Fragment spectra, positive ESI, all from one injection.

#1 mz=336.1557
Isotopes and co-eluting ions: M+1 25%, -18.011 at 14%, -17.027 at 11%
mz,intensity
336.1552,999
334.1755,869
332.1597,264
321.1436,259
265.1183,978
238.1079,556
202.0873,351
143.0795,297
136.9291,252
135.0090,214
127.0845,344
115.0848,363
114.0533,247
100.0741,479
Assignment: Low-mass fragments fit 143.0795 C6H11N2O2+, 115.0848 C5H11N2O+, 114.0533 C5H8NO2+. RT = 973 s Energy setting: 24.

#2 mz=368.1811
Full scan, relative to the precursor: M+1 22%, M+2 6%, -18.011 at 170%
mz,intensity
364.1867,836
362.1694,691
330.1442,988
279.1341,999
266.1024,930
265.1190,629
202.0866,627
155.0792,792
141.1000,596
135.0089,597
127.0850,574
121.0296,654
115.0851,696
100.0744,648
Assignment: Low-mass fragments fit 115.0851 C5H11N2O+. RT = 974 s Energy setting: 27.

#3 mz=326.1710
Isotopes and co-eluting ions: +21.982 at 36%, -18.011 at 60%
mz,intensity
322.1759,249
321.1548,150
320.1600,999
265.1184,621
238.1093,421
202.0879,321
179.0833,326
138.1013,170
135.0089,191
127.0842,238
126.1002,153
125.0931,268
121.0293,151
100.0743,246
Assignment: Not annotated. RT = 975 s Energy setting: 24.

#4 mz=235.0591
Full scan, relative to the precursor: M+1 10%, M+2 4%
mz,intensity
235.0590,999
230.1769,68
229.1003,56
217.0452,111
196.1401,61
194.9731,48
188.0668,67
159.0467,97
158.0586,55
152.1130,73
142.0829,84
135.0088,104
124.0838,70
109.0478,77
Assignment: Low-mass fragments fit 109.0478 C3H9O4+. RT = 976 s Energy setting: 16.

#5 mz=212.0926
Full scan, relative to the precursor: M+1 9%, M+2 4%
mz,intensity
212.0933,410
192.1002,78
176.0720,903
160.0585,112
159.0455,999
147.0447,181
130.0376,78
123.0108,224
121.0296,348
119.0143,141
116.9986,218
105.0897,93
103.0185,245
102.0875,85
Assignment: Mass differences fit 2 H2O to 176.0720, C3H9NO2 to 121.0296. Low-mass fragments fit 105.0897 C5H13O2+. RT = 977 s Energy setting: 14.5.

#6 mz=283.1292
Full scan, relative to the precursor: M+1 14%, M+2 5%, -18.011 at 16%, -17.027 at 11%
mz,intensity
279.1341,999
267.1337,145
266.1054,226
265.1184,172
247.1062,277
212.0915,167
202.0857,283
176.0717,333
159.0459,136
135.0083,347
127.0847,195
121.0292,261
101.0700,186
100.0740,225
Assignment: Reads as metal adduct ion. RT = 977 s Energy setting: 20.

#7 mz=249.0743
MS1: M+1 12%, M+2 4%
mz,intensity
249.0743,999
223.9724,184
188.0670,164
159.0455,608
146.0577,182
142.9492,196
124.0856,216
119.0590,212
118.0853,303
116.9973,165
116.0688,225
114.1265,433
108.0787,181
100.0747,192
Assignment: Low-mass fragments fit 124.0856 C6H10N3+, 119.0590 C7H7N2+, 118.0853 C5H12NO2+, 116.0688 C5H10NO2+. RT = 977 s Energy setting: 17.

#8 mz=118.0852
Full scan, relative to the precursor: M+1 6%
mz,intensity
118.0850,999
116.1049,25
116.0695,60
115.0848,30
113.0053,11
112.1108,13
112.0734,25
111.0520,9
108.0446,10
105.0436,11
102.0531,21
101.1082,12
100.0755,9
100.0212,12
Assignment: Composition C5H12NO2+; not identified further. RT = 977 s Energy setting: 7.

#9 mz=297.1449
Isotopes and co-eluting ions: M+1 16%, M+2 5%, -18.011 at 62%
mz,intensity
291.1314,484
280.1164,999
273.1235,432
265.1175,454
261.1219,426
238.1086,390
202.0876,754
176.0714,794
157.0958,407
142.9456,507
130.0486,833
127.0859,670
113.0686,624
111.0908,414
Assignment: Mass differences fit CH4O to 265.1175. Low-mass fragments fit 130.0486 C5H8NO3+, 127.0859 C6H11N2O+, 111.0908 C6H11N2+. RT = 977 s Energy setting: 21.

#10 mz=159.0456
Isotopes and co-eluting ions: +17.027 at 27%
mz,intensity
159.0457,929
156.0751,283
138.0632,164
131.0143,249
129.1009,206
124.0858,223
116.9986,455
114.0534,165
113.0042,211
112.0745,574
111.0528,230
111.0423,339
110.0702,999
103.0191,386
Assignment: Mass differences fit C2H4 to 131.0143, C3H6 to 116.9986, C2H6O to 113.0042, CH4S to 111.0423. Low-mass fragments fit 110.0702 C5H8N3+. Commonly read as 110.0702 (histidine immonium), though other structures fit. RT = 977 s Energy setting: 10.

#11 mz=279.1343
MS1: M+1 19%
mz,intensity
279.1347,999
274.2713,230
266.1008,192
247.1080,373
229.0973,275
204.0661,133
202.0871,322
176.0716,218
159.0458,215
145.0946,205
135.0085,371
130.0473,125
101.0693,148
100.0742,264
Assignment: Mass differences fit CH4O to 247.1080. Low-mass fragments fit 101.0693 C4H9N2O+. RT = 978 s Energy setting: 20.

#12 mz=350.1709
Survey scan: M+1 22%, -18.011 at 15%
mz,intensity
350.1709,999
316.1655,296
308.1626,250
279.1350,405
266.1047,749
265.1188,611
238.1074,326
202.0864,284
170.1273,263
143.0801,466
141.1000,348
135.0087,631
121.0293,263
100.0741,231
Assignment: Low-mass fragments fit 143.0801 C6H11N2O2+. RT = 978 s Energy setting: 26.

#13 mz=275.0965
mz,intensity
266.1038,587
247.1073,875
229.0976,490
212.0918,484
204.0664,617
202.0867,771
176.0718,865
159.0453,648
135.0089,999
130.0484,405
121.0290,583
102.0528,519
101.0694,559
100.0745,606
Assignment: Low-mass fragments fit 130.0484 C5H8NO3+, 101.0694 C4H9N2O+. RT = 978 s Energy setting: 20.

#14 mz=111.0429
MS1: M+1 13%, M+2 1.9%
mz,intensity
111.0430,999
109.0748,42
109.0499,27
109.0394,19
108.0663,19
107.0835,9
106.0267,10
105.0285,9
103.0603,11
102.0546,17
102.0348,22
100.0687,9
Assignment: Tentative composition C6H7O2+. May be an in-source fragment. RT = 981 s Energy setting: 6.

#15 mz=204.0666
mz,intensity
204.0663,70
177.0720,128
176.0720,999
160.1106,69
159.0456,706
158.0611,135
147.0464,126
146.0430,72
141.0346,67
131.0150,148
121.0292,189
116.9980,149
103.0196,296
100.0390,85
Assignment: Candidate ion formulas, none certain: C8H14NO3S+, score 0.62. If C8H14NO3S+: fragments: 176.0720 C7H14NO2S+, 159.0456 C7H11O2S+, 147.0464 C6H11O2S+, 131.0150 C5H7O2S+, 103.0196 C4H7OS+, 100.0390 C4H6NO2+. Mass differences fit CO to 176.0720, CH3NO to 159.0456, CH2O2 to 158.0611. RT = 981 s Energy setting: 14.

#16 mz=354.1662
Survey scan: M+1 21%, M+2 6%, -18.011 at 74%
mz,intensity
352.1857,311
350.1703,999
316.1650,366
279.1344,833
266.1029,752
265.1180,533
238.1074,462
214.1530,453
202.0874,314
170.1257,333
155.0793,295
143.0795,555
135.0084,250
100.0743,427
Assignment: Mass differences fit C2H5NO2 to 279.1344. Low-mass fragments fit 143.0795 C6H11N2O2+. RT = 981 s Energy setting: 26.

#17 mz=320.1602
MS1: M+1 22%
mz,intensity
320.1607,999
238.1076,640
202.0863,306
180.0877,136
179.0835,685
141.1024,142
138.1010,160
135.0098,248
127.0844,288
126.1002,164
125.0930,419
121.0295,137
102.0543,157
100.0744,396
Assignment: Low-mass fragments fit 138.1010 C7H12N3+, 102.0543 C4H8NO2+. RT = 982 s Energy setting: 23.

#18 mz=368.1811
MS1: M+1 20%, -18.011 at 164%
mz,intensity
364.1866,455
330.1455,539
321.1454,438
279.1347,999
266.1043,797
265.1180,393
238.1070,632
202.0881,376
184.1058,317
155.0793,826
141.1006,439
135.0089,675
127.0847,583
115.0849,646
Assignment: Low-mass fragments fit 115.0849 C5H11N2O+. RT = 983 s Energy setting: 27.

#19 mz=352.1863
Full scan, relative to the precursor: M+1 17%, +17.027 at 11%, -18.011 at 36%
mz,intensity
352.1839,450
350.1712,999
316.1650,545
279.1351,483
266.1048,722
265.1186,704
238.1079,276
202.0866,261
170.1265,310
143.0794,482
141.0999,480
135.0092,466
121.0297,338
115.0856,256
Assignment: Mass differences fit 2 H2O to 316.1650. Low-mass fragments fit 143.0794 C6H11N2O2+, 115.0856 C5H11N2O+. RT = 984 s Energy setting: 26.

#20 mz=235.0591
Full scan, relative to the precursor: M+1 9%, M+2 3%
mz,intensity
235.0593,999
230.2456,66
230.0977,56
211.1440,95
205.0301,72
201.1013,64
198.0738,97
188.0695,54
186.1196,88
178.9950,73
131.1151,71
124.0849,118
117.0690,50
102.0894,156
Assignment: Low-mass fragments fit 117.0690 C9H9+. RT = 985 s Energy setting: 16.

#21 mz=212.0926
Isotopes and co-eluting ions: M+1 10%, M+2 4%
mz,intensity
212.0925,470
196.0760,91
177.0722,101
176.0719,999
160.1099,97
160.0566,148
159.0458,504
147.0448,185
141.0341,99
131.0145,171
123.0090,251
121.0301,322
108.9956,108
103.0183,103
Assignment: Mass differences fit 2 H2O to 176.0719, C3H9NO2 to 121.0301. RT = 985 s Energy setting: 14.5.

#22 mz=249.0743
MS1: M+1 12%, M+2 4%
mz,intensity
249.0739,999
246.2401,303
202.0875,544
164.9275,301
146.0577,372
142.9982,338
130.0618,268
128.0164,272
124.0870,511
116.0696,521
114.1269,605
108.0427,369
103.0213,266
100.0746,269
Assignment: Low-mass fragments fit 116.0696 C5H10NO2+. RT = 986 s Energy setting: 17.

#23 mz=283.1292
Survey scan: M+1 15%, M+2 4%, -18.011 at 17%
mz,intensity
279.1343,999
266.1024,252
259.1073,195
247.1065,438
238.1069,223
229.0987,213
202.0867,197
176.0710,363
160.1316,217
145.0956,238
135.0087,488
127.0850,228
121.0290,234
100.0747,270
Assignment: Reads as metal adduct ion. RT = 986 s Energy setting: 20.

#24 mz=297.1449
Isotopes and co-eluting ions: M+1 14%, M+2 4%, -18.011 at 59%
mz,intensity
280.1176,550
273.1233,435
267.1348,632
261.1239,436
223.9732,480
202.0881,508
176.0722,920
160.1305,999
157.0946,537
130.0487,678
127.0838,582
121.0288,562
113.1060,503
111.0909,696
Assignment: Mass differences fit NH3 to 280.1176, CH2O to 267.1348, 2 H2O to 261.1239. Low-mass fragments fit 130.0487 C5H8NO3+, 113.1060 C6H13N2+, 111.0909 C6H11N2+. RT = 986 s Energy setting: 21.

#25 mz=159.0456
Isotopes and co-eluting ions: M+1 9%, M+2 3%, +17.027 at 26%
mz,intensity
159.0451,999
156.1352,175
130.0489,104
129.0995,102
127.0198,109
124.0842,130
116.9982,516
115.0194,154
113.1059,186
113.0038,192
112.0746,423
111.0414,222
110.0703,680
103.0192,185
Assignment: Mass differences fit CH4O to 127.0198, C3H6 to 116.9982, C2H6O to 113.0038, CH4S to 111.0414. RT = 986 s Energy setting: 10.

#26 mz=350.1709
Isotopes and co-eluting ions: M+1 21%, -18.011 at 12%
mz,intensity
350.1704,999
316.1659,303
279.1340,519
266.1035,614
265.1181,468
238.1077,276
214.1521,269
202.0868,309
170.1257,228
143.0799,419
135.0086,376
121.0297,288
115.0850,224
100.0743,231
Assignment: Candidate ion formulas, none certain: C14H28N3O5S+, score 0.23. Low-mass fragments fit 143.0799 C6H11N2O2+, 115.0850 C5H11N2O+. RT = 987 s Energy setting: 26.

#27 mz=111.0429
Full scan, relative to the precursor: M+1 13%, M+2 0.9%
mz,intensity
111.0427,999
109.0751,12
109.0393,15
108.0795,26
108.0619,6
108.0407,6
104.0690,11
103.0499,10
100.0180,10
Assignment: Not annotated. RT = 989 s Energy setting: 6.

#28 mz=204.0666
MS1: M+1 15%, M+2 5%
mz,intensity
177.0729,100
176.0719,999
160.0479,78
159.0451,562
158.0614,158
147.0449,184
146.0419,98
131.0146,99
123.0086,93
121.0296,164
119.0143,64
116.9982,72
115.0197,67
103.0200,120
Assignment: Mass differences fit CO to 176.0719, CH3NO to 159.0451, CH2O2 to 158.0614. RT = 990 s Energy setting: 14.

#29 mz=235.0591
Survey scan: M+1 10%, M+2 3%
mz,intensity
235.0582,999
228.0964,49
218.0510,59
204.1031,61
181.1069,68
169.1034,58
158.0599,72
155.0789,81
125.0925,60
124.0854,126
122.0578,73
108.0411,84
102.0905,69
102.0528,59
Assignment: Low-mass fragments fit 124.0854 C6H10N3+. RT = 994 s Energy setting: 16.

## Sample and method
Sample origin: Homo sapiens
Mass spectrometer: Agilent 6550 QTOF
Method: HILIC positive mode
Material: follicular fluid
Clinical group: unexplained infertility
This injection: fertility status: UI; sample source: Follicular fluid
Dataset: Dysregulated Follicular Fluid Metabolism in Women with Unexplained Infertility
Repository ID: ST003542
